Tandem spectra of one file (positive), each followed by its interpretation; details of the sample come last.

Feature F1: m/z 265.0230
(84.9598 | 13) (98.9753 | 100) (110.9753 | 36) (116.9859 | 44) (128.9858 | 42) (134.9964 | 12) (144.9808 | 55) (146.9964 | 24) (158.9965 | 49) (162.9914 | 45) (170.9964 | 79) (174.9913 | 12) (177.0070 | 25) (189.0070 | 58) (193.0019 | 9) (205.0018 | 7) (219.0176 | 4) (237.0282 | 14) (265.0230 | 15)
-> Probably not a sample metabolite as such: calcium adduct ion, CaC7H13O8+. RT = 0.3 min

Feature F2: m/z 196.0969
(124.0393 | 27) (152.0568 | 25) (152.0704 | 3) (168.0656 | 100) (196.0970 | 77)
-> Likely formula C10H14NO3 ([M]+, ion C10H14NO3+). RT = 0.3 min.
Peak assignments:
  124.0393 = C6H6NO2+ loss of C4H8O
  168.0656 = C8H10NO3+ loss of C2H4
  196.0970 = C10H14NO3+ precursor
Candidates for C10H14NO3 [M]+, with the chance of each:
  CCOC(=O)c1ccc[n+](CCO)c1 (in silico), p=17%
  CCOC(=O)c1cc[n+](CCO)cc1 (in silico), p=4%
  none of these, p=79%

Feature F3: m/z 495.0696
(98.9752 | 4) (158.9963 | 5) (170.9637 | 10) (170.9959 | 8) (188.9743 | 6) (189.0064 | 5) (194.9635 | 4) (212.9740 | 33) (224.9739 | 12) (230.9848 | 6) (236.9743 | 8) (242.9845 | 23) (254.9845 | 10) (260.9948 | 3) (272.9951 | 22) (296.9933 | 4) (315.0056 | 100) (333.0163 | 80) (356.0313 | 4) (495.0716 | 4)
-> Neutral losses: C6H10O5 to 333.0163, C6H12O6 to 315.0056. RT = 0.3 min

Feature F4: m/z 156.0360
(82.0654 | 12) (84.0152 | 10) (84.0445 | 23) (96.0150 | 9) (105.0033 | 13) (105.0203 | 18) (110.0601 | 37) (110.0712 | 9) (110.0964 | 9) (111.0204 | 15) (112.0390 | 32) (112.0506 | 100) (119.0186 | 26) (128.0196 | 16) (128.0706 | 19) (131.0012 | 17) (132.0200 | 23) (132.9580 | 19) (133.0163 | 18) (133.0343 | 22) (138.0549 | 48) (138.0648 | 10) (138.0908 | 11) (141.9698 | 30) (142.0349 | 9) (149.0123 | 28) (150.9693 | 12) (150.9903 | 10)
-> Small ions: 110.0601 C6H8NO+, 84.0445 C4H6NO+, 82.0654 C5H8N+. RT = 0.4 min

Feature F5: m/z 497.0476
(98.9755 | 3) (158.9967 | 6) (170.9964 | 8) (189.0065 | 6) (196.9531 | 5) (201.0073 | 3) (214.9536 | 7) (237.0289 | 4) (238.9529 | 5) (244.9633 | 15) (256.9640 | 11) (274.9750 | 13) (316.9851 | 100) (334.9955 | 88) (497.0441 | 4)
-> Probably not a sample metabolite as such: iron adduct ion, FeC18H21N2O11+. RT = 0.4 min

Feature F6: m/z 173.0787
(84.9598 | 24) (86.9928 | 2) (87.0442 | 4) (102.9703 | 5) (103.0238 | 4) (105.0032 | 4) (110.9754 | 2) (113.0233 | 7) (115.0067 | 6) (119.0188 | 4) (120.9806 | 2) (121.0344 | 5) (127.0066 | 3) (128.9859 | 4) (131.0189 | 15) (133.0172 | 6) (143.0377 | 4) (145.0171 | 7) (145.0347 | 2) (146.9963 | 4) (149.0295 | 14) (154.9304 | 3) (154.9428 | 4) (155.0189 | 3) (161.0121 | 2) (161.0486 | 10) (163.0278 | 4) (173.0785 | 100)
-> The ion is C6H14NaO4+. This ion alone may not settle the call. RT = 0.4 min

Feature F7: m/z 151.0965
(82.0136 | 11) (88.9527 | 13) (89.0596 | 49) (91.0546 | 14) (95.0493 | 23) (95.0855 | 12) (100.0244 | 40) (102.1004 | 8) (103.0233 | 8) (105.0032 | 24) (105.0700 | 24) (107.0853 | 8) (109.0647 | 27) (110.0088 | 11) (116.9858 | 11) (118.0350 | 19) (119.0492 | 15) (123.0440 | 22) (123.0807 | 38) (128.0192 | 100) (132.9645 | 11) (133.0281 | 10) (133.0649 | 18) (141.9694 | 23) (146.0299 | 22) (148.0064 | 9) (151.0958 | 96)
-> The ion is C6H15O4+. RT = 0.4 min

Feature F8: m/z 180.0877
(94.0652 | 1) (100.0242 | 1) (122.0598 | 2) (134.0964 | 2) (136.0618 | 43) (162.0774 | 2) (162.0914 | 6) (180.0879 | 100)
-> Ion formula probably C7H10N5O+. RT = 0.4 min.
Peak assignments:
  136.0618 = C5H6N5+ loss of C2H4O
  162.0774 = C7H8N5+ loss of H2O
  180.0879 = C7H10N5O+ precursor
Candidates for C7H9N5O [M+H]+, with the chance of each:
  2-(6-aminopurin-9-yl)ethanol, Nc1ncnc2c1ncn2CCO, p=29%
  2-(6-imino-7H-purin-1-yl)ethanol, N=c1c2[nH]cnc2ncn1CCO, p=11%
  none of these, p=60%

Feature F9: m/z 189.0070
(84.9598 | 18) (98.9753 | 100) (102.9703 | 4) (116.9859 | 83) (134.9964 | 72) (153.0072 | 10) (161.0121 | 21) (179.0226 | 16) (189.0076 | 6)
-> Probably not a sample metabolite as such: calcium adduct ion, CaC5H9O5+. RT = 0.4 min

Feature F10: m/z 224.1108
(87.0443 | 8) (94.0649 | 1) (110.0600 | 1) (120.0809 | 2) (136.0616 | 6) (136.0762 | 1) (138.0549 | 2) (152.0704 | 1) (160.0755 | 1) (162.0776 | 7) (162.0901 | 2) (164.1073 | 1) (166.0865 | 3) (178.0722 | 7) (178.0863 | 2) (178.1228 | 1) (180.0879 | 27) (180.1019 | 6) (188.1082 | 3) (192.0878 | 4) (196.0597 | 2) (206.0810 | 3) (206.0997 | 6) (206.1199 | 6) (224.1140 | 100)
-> Neutral losses: H2O to 206.0997. Small ions: 120.0809 C8H10N+. RT = 0.4 min

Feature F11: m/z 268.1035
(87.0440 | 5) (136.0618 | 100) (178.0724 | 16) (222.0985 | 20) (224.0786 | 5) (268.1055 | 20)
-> [M+H]+ of C10H13N5O4; best candidate, uncertain: Adenosine, Nc1ncnc2c1ncn2C1OC(CO)C(O)C1O. Class: Imidazopyrimidines. RT = 0.5 min.
Peak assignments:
  87.0440 = C4H7O2+ loss of C6H7N5O2
  136.0618 = C5H6N5+ loss of C5H8O4
  178.0724 = C7H8N5O+ loss of C3H6O3
  222.0985 = C9H12N5O2+ loss of CH2O2
  224.0786 = C8H10N5O3+ loss of C2H4O
  268.1055 = C10H14N5O4+ precursor
Candidates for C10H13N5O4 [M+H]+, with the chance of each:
  Adenosine, Nc1ncnc2c1ncn2C1OC(CO)C(O)C1O, p=68%
  none of these, p=32%

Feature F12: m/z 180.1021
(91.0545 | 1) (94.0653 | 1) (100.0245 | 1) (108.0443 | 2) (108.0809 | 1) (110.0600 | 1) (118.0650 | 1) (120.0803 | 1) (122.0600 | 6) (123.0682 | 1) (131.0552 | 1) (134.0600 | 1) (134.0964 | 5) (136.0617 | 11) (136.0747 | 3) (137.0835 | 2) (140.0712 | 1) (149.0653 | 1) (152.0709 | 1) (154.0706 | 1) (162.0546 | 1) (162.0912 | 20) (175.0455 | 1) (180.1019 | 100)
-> Likely formula C10H13NO2 ([M+H]+, ion C10H14NO2+). RT = 0.5 min.
Peak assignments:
  94.0653 = C6H8N+ loss of C4H6O2
  108.0443 = C6H6NO+ loss of C4H8O
  110.0600 = C6H8NO+ loss of C4H6O
  120.0803 = C8H10N+ loss of C2H4O2
  122.0600 = C7H8NO+ loss of C3H6O
  134.0600 = C8H8NO+ loss of C2H6O
  134.0964 = C9H12N+ loss of CH2O2
  152.0709 = C8H10NO2+ loss of C2H4
  162.0912 = C10H12NO+ loss of H2O
  180.1019 = C10H14NO2+ precursor
Candidates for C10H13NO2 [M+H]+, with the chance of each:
  Maltoxazine, O=C1CCC2=C1N1CCCC1OC2, p=6%
  CC(O)=C1CC(=O)C2=C1CCCN2, p=4%
  none of these, p=90%

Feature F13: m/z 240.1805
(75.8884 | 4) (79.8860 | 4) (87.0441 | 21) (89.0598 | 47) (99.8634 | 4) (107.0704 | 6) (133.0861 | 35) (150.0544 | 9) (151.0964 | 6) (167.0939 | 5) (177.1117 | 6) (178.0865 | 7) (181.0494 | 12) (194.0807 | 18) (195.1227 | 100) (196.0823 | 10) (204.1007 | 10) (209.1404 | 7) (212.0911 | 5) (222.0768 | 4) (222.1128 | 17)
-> [M+NH4]+ of C10H22O5, probably 3,6,9,12-Tetraoxatetradecan-1-ol, CCOCCOCCOCCOCCO. Class: Organooxygen compounds. A better scan would help confirm this. RT = 0.5 min.
Peak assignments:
  87.0441 = C4H7O2+ loss of C6H19NO3
  89.0598 = C4H9O2+ loss of C6H17NO3
  107.0704 = C4H11O3+ (*OCCOCCO)
  151.0964 = C6H15O4+ (*OCCOCCOCCO)
  177.1117 = C8H17O4+ loss of C2H9NO
  195.1227 = C8H19O5+ loss of C2H7N
Candidates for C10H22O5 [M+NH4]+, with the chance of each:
  3,6,9,12-Tetraoxatetradecan-1-ol, CCOCCOCCOCCOCCO, p=72%
  none of these, p=28%

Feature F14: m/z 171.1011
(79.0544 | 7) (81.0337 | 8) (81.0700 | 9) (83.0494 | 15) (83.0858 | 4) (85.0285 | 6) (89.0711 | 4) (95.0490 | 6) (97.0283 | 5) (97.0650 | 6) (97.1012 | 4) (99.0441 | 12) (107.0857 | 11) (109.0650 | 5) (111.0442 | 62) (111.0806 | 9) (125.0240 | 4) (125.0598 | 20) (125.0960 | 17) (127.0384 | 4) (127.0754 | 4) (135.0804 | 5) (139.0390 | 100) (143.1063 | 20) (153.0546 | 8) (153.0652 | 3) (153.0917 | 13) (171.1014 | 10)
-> Likely formula C9H14O3 ([M+H]+, ion C9H15O3+). RT = 0.5 min.
Peak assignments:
  79.0544 = C6H7+ loss of C3H8O3
  81.0337 = C5H5O+ loss of C4H10O2
  81.0700 = C6H9+ loss of C3H6O3
  83.0494 = C5H7O+ loss of C4H8O2
  83.0858 = C6H11+ loss of C3H4O3
  85.0285 = C4H5O2+ loss of C5H10O
  95.0490 = C6H7O+ loss of C3H8O2
  97.0283 = C5H5O2+ loss of C4H10O
  97.0650 = C6H9O+ loss of C3H6O2
  97.1012 = C7H13+ loss of C2H2O3
  99.0441 = C5H7O2+ loss of C4H8O
  107.0857 = C8H11+ loss of CH2O2 + H2O
  109.0650 = C7H9O+ loss of C2H6O2
  111.0442 = C6H7O2+ loss of C3H8O
  111.0806 = C7H11O+ loss of C2H4O2
  125.0598 = C7H9O2+ loss of C2H6O
  125.0960 = C8H13O+ loss of CH2O2
  127.0384 = C6H7O3+ loss of C3H8
  127.0754 = C7H11O2+ loss of C2H4O
  143.1063 = C8H15O2+ loss of CO
  153.0917 = C9H13O2+ loss of H2O
  171.1014 = C9H15O3+ precursor

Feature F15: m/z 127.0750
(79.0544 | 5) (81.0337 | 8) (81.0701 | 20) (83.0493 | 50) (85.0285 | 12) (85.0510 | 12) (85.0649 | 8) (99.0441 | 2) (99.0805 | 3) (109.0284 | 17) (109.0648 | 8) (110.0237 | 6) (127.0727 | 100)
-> Neutral losses: C2H2O to 85.0649, C3H6 to 85.0285, CH2O2 to 81.0701, C2H6O to 81.0337. Small ions: 109.0648 C7H9O+, 99.0805 C6H11O+, 85.0649 C5H9O+, 85.0285 C4H5O2+, 83.0493 C5H7O+, 81.0701 C6H9+, 81.0337 C5H5O+, 79.0544 C6H7+. RT = 0.5 min

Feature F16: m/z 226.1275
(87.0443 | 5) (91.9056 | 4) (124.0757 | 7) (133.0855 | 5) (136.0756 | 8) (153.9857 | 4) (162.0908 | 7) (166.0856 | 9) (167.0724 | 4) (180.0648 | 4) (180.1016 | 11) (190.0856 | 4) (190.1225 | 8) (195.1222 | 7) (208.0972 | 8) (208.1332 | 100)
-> Small ions: 136.0756 C8H10NO+, 124.0757 C7H10NO+. RT = 0.5 min

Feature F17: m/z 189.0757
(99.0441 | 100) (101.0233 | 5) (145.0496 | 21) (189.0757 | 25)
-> Ion formula probably C8H13O5+. RT = 0.5 min.
Peak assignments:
  99.0441 = C5H7O2+ loss of C3H6O3
  101.0233 = C4H5O3+ loss of C4H8O2
  145.0496 = C6H9O4+ loss of C2H4O
  189.0757 = C8H13O5+ precursor
Candidates, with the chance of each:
  1,4,7-trioxacycloundecane-8,11-dione, O=C1CCC(=O)OCCOCCO1 as [M+H]+, p=30%
  bis(2-hydroxyethyl) butanedioate, O=C(CCC(=O)OCCO)OCCO as [M+H-H2O]+, p=9%
  none of these, p=61%

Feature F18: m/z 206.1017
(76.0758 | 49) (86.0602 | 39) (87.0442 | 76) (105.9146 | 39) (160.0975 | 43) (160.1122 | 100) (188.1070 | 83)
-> Ion formula probably C8H16NO5+. A better scan would help confirm this. RT = 0.5 min

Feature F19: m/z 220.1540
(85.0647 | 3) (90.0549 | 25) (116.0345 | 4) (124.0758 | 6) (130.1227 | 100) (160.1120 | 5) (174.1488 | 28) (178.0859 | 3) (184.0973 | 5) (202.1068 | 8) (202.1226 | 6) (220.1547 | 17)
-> Likely formula C10H21NO4 ([M+H]+, ion C10H22NO4+). Class: Carboxylic acids and derivatives. RT = 0.6 min.
Peak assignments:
  90.0549 = C3H8NO2+ loss of C7H14O2
  116.0345 = C4H6NO3+ loss of C6H16O
  124.0758 = C7H10NO+ loss of C3H12O3
  130.1227 = C7H16NO+ loss of C3H6O3
  174.1488 = C9H20NO2+ loss of CH2O2
  220.1547 = C10H22NO4+ precursor
Candidates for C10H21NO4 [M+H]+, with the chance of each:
  CC(C)CC(C(=O)O)N(CCO)CCO (in silico), p=13%
  CCC(C)C(C(=O)O)N(CCO)CCO (in silico), p=4%
  none of these, p=83%

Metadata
Organism listed for the study: Homo sapiens
Mass spectrometer: Q Exactive
Material: surface swab
Extract: ethanol
Setting: house
Study: Homechem LCMS data
Keywords: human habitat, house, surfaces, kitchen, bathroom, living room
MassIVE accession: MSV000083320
